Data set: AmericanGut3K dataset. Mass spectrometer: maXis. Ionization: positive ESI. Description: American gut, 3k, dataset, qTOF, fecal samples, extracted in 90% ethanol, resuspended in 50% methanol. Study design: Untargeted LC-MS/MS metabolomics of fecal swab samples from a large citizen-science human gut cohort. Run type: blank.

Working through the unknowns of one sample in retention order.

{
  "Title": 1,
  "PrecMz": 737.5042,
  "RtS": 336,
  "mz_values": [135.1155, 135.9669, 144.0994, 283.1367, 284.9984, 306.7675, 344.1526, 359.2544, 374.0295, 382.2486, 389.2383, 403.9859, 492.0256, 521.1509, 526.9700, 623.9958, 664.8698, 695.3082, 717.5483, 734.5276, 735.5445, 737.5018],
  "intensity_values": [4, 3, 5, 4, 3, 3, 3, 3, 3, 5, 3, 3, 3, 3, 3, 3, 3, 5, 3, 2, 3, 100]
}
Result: Tentative composition C36H74NaO13+. This ion alone may not settle the call.

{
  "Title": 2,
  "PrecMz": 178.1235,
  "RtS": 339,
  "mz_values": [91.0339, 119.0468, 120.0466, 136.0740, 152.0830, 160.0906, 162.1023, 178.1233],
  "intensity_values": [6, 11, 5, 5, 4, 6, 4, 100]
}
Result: Tentative composition C11H16NO+. A better scan would help confirm this.

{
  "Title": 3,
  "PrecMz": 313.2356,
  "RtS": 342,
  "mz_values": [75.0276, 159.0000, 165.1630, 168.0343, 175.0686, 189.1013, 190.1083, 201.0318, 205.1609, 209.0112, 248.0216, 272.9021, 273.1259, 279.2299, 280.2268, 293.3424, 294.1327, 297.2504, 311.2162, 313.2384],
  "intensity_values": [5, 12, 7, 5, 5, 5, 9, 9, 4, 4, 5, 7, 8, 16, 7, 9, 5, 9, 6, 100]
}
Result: Tentative composition C18H33O4+. A better scan would help confirm this.

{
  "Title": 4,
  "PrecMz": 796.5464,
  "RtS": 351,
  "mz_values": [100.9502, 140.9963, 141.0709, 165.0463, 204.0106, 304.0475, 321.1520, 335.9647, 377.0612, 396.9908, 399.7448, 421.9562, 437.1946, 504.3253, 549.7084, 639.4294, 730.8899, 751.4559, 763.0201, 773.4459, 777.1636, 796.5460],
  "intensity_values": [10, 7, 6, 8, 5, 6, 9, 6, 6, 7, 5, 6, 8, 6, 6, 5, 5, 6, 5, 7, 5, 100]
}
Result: Tentative composition C42H80NNaO9P+. This ion alone may not settle the call.

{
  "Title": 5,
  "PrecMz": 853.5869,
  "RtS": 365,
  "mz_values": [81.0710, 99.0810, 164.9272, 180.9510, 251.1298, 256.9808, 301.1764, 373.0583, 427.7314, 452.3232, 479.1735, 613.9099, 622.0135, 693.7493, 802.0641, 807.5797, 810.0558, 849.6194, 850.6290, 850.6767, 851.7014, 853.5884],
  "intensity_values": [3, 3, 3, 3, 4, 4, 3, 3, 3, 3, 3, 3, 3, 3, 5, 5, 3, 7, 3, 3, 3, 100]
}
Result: Tentative composition C42H86NaO15+. This ion alone may not settle the call.

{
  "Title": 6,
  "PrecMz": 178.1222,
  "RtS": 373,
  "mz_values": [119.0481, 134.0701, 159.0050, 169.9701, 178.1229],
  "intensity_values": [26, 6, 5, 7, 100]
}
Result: Tentative composition C11H16NO+. Estimated probability 0.89.
Fragment ions: 178.1229: C11H16NO+ precursor | 119.0481: C8H7O+

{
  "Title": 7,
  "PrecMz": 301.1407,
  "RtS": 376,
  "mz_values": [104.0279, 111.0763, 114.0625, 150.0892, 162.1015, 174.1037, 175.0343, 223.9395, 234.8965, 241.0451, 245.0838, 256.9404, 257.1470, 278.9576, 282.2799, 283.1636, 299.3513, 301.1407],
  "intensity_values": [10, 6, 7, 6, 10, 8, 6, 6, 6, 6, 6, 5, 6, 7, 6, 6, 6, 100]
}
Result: Tentative composition C16H22NaO4+.

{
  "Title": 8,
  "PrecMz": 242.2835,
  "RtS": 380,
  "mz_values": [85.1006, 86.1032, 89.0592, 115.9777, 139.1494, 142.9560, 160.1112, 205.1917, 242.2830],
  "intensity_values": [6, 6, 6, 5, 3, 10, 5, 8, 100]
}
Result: Tentative composition C16H36N+.

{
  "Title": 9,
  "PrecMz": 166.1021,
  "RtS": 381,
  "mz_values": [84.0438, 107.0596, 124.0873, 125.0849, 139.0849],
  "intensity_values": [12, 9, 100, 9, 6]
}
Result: No confident formula. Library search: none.

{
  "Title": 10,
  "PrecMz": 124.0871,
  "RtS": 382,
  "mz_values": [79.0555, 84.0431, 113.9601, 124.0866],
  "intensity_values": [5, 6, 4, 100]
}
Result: Tentative composition C6H10N3+. A better scan would help confirm this.

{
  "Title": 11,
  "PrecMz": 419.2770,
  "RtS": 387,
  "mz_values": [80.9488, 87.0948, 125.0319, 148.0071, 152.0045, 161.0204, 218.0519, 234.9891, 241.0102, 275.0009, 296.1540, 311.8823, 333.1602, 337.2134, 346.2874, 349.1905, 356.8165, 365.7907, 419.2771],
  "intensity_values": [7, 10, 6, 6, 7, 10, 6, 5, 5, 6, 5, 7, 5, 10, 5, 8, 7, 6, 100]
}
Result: Tentative composition C25H39O5+. A better scan would help confirm this.

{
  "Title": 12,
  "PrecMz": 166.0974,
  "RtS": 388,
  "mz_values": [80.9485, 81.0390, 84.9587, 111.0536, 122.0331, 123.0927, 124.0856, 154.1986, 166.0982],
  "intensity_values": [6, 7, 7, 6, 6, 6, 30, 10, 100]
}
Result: Tentative composition C8H12N3O+. A better scan would help confirm this.

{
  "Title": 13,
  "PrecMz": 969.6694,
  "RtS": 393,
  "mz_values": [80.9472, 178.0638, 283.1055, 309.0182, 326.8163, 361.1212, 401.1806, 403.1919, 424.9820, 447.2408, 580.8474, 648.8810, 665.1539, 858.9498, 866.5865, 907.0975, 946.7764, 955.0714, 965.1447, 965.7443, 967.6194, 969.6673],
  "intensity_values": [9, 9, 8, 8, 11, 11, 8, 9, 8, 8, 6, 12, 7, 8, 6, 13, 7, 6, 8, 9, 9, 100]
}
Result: The ion is C48H98NaO17+. This ion alone may not settle the call.

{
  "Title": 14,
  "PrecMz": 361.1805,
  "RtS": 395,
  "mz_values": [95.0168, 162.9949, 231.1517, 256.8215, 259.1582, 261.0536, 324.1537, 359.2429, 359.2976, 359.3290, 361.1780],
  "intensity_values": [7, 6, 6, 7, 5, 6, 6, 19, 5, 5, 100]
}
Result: Tentative composition C24H25O3+. May be an in-source fragment.

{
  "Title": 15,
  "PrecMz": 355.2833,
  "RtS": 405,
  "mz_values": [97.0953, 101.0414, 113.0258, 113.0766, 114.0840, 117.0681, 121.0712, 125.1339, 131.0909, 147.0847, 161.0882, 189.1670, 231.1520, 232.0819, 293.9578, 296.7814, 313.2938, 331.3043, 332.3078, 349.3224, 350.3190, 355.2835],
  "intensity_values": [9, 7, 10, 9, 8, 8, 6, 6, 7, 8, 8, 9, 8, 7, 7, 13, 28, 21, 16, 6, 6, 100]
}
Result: The ion is C21H39O4+. A better scan would help confirm this.

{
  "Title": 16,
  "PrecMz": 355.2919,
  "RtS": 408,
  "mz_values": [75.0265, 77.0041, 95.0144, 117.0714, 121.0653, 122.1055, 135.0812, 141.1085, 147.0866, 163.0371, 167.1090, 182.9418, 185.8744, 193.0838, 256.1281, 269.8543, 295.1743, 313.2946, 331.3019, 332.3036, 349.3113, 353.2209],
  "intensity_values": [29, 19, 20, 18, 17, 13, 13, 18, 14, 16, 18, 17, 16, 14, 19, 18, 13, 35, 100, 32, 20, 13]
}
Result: Low-mass fragments fit 135.0812 C9H11O+, 121.0653 C8H9O+. No confident formula. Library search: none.

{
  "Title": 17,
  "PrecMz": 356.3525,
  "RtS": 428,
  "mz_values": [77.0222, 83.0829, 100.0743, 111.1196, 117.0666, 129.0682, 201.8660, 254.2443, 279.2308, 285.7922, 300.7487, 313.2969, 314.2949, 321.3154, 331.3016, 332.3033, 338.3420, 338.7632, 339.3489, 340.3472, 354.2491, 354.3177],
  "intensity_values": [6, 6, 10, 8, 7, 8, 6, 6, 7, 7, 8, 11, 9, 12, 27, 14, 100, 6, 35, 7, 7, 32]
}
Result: Ion C22H46NO2+, likely [M+H]+ of C22H45NO2; structure open. Estimated probability 0.82.
Fragment ions: 338.3420: C22H44NO+ | 321.3154: C22H41O+

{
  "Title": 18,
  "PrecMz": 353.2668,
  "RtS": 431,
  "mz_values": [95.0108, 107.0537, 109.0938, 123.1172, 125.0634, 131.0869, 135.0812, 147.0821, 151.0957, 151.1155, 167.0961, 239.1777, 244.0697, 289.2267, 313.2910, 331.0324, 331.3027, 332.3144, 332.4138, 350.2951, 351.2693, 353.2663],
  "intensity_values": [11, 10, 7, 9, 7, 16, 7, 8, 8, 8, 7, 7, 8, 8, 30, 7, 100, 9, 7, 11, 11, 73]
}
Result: Tentative composition C19H38NaO4+. This ion alone may not settle the call. Some main peaks are unassigned, so the spectrum may be mixed.

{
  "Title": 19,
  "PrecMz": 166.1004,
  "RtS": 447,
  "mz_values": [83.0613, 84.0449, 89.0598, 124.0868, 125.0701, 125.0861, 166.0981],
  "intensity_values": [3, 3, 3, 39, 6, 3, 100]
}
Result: Ion C8H12N3O+, likely [M+H]+ of C8H11N3O; structure open. Estimated probability 0.81.
Chance of each structure for C8H11N3O [M+H]+: 0.08 CC(=O)Nc1ccc(C)c(N)n1 (in silico) | 0.08 N-(2,4-diaminophenyl)acetamide, CC(=O)Nc1ccc(N)cc1N | 0.04 CC(=O)Nc1nc(N)ccc1C (in silico) | 0.04 CC(=O)Nc1cc(C)cc(N)n1 (in silico) | 0.76 something else
Fragment ions: 166.0981: C8H12N3O+ precursor | 125.0701: C6H9N2O+ | 124.0868: C6H10N3+ | 84.0449: C4H6NO+

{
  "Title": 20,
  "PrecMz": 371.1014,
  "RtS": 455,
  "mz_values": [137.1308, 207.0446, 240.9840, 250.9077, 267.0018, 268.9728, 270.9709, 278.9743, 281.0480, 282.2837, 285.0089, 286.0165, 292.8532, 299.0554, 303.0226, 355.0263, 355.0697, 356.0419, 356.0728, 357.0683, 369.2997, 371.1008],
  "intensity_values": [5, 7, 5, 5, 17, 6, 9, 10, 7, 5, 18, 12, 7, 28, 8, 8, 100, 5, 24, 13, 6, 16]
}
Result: Reads as siloxane background ion. Estimated probability 0.95.

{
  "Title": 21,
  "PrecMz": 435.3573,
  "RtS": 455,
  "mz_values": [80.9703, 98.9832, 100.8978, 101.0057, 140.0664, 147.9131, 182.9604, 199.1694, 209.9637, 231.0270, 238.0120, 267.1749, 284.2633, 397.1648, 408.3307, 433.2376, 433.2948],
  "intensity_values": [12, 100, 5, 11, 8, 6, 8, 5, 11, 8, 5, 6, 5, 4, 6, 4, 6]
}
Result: [M+H]+ of C24H51O4P; a weak lead is Tris(2-ethylhexyl)phosphate, CCCCC(CC)COP(=O)(OCC(CC)CCCC)OCC(CC)CCCC or something close to it. Estimated probability 0.60.
Chance of each structure for C24H51O4P [M+H]+: 0.39 Tris(2-ethylhexyl)phosphate, CCCCC(CC)COP(=O)(OCC(CC)CCCC)OCC(CC)CCCC | 0.61 something else
Fragment ions: 98.9832: H4O4P+

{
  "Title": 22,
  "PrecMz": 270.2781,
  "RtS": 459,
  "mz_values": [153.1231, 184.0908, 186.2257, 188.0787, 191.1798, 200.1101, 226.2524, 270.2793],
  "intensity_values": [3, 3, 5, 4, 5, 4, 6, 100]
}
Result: Tentative composition C17H36NO+. A better scan would help confirm this.
